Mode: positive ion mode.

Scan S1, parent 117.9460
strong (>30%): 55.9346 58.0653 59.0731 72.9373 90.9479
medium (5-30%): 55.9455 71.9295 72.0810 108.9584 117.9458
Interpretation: Likely inorganic or metal-containing ion. Estimated probability 0.80. It comes off at 33 s.

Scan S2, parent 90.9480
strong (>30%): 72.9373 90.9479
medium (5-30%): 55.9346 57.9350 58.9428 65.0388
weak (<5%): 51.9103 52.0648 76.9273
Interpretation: Mass differences fit H2O to 72.9373. No confident formula. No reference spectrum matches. It comes off at 34 s.

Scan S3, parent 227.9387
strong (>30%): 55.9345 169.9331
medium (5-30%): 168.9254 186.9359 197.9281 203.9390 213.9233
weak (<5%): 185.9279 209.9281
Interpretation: Likely inorganic or metal-containing ion. Estimated probability 0.80. It comes off at 35 s.

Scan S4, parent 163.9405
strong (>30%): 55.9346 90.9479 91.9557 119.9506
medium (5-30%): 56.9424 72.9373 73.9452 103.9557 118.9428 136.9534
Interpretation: Likely inorganic or metal-containing ion. Estimated probability 0.80. It comes off at 35 s.

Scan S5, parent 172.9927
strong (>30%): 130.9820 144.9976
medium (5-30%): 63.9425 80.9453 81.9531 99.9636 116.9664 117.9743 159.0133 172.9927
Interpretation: Likely inorganic or metal-containing ion. Estimated probability 0.80. It comes off at 40 s.

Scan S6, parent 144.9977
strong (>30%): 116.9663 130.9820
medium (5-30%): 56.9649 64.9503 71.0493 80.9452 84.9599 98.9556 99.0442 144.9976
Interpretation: Likely inorganic or metal-containing ion. Estimated probability 0.80. It comes off at 41 s.

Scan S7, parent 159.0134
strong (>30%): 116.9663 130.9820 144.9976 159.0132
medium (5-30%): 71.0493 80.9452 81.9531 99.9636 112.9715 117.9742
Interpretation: Likely inorganic or metal-containing ion. Estimated probability 0.80. It comes off at 41 s.

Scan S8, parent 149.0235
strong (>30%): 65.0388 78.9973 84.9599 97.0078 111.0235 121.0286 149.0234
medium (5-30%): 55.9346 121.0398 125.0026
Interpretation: Ion formula probably C8H5O3+. Some main peaks are unassigned, so the spectrum may be mixed. It comes off at 42 s.

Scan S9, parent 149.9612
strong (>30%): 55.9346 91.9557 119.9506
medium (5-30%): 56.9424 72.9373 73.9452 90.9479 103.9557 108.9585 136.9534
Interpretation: Likely inorganic or metal-containing ion. Estimated probability 0.80. It comes off at 45 s.

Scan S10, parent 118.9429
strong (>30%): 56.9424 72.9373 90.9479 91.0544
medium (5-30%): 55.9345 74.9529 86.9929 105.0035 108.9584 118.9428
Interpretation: Likely inorganic or metal-containing ion. Estimated probability 0.80. It comes off at 47 s.

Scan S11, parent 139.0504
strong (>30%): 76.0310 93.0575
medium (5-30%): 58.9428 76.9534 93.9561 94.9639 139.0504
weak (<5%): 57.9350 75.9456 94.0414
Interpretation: Ion C6H7N2O2+, likely [M+H]+ of C6H6N2O2; structure open. It comes off at 54 s.

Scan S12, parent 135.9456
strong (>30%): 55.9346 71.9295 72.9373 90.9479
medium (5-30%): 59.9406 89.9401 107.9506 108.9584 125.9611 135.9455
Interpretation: Likely inorganic or metal-containing ion. Estimated probability 0.80. It comes off at 56 s.

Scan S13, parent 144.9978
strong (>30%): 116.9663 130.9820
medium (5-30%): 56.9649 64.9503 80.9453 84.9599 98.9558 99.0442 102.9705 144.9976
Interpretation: Likely inorganic or metal-containing ion. Estimated probability 0.80. It comes off at 67 s.

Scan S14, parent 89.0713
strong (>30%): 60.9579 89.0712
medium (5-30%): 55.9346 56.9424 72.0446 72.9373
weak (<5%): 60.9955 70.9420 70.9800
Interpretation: Likely inorganic or metal-containing ion. Estimated probability 0.80. It comes off at 68 s.

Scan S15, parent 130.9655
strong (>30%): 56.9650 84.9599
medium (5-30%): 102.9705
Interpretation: Likely inorganic or metal-containing ion. Estimated probability 0.80. It comes off at 69 s.

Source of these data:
Sample origin: Mus musculus
MS platform: Orbitrap ID-X
Preparation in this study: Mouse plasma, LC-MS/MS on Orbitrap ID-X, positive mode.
This injection: material: plasma; time: 1 h; method: positive mode, Orbitrap ID-X; treatment: Daboia russelii venom
Dataset: Snake Metabolomics bothrops Daboia
